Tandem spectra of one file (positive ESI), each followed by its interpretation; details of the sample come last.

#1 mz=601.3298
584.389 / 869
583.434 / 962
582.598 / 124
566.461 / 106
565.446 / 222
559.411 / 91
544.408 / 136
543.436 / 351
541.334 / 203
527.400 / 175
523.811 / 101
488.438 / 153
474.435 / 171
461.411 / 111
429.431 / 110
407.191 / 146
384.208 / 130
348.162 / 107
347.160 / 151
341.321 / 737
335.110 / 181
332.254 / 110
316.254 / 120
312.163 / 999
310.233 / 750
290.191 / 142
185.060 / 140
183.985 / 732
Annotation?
Tentative composition C27H54O12P+. This scan alone may not settle the call. RT = 20.0 min

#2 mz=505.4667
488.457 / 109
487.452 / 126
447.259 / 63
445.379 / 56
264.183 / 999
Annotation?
Tentative composition C30H62N2NaO2+. Another ion of the same compound would help confirm this. RT = 20.5 min

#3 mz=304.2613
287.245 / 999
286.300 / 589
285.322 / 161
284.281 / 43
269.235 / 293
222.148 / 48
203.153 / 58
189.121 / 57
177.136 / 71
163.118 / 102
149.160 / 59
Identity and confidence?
Tentative composition C20H34NO+. Much of the strong signal is not assigned to this ion. RT = 20.4 min

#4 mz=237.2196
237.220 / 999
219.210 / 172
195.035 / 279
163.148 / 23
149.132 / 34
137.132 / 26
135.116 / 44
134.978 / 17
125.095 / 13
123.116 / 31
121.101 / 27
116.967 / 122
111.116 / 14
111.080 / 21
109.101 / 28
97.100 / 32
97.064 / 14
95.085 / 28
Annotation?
The ion is C16H29O+. RT = 20.9 min

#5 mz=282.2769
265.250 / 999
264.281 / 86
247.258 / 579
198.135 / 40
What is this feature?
Tentative composition C18H36NO+. RT = 20.2 min

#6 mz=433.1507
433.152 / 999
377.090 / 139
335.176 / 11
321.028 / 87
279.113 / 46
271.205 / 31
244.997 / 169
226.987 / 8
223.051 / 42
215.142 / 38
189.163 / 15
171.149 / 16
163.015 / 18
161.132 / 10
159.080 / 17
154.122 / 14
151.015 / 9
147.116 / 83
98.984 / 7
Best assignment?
Candidate ion formulas, none certain: C24H27NaO4P+, score 0.15. Precursor loses C4H8 to 377.090. Fragments with one fitting formula: 171.149 C9H19N2O+, 161.132 C12H17+, 154.122 C9H16NO+, 147.116 C11H15+. RT = 20.6 min

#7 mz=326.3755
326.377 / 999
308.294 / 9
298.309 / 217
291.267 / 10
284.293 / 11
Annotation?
Tentative composition C22H48N+. This scan alone may not settle the call. RT = 20.5 min

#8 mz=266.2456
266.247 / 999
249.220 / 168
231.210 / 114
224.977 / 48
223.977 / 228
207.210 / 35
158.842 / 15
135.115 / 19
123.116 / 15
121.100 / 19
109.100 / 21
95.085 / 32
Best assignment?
The ion is C17H32NO+. Estimated probability 0.97. RT = 20.6 min.
Annotated peaks: 95.085 C7H11+; 109.100 C8H13+; 121.100 C9H13+; 123.116 C9H15+; 207.210 C15H27+ (C2H5NO lost); 231.210 C17H27+ (H2O + NH3 lost); 249.220 C17H29O+ (NH3 lost); 266.247 precursor

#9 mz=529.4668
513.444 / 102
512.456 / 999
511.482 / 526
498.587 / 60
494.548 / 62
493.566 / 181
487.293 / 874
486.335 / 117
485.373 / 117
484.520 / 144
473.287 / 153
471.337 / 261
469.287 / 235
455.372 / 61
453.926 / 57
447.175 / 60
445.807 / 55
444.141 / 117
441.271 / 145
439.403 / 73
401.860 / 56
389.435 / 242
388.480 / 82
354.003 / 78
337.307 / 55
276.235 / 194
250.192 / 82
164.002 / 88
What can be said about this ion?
Tentative composition C32H62N2NaO2+. Another ion of the same compound would help confirm this. Much of the strong signal is not assigned to this ion. RT = 20.8 min

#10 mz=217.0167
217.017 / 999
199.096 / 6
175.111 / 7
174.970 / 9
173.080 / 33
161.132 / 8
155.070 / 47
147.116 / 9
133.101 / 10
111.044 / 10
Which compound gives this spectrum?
Precursor loses C3H6 to 174.970. Fragments with one fitting formula: 111.044 C6H7O2+. RT = 20.1 min

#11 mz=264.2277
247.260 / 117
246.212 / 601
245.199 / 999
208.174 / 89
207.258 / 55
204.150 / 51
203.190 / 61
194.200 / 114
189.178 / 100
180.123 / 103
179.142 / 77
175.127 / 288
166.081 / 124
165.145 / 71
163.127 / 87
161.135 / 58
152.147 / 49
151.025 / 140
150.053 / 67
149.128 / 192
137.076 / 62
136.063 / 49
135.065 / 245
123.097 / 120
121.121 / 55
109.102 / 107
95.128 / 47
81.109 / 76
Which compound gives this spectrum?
Fragments with one fitting formula: 149.128 C6H17N2O2+. RT = 20.3 min

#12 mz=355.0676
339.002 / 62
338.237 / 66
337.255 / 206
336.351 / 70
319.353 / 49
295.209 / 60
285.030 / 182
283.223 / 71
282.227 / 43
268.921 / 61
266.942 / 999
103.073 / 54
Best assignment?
Reads as inorganic or metal-containing ion. Estimated probability 0.80. RT = 20.6 min

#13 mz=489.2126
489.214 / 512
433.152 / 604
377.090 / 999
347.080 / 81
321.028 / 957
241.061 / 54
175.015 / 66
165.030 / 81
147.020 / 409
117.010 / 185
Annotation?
Candidate ion formulas, none certain: C23H39O7P2+, score 0.22. Precursor loses C4H8 to 433.152. RT = 20.8 min

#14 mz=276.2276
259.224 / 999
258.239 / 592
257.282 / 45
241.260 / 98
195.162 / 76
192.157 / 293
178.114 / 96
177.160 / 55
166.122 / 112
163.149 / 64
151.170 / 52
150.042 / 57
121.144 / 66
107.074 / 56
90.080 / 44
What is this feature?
The ion is C16H31NNaO+. Another ion of the same compound would help confirm this. Much of the strong signal is not assigned to this ion. RT = 20.7 min

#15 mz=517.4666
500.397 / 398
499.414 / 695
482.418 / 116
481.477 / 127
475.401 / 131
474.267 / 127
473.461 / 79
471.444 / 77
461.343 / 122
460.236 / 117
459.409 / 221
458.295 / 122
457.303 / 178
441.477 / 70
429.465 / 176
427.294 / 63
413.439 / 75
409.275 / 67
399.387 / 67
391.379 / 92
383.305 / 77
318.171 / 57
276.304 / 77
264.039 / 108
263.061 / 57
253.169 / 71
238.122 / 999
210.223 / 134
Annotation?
Tentative composition C31H62N2NaO2+. Another ion of the same compound would help confirm this. RT = 20.3 min

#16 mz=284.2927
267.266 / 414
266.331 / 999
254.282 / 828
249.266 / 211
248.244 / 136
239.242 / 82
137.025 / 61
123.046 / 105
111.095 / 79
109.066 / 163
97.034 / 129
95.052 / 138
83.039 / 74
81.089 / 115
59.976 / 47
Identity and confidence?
Tentative composition C18H38NO+. RT = 20.2 min

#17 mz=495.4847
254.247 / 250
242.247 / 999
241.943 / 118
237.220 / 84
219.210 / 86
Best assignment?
Tentative composition C31H63N2O2+. Estimated probability 0.80. RT = 20.1 min.
Structure candidates for C31H62N2O2 [M+H]+, most likely first: N-[(pentadecanoylamino)methyl]pentadecanamide, CCCCCCCCCCCCCCC(=O)NCNC(=O)CCCCCCCCCCCCCC: 0.24; none of these: 0.76
Annotated peaks: 219.210 C16H27+; 237.220 C16H29O+; 242.247 C15H32NO+; 254.247 C16H32NO+

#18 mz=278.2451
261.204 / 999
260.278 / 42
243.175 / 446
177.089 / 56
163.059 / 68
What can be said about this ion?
Tentative composition C18H32NO+. This scan alone may not settle the call. Much of the strong signal is not assigned to this ion. RT = 20.1 min

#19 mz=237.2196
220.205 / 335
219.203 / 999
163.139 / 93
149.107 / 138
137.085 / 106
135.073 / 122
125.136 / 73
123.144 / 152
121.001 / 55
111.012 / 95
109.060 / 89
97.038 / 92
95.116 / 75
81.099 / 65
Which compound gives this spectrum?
The ion is C16H29O+. This scan alone may not settle the call. Much of the strong signal is not assigned to this ion. RT = 20.1 min

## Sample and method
Species: Homo sapiens
Instrument: LTQ Orbitrap Velos
Material: Calu-3 2B4 cells
Treatment: icMERS-CoV infection
Time: 24 hours
Method: lipidomics, positive mode
Data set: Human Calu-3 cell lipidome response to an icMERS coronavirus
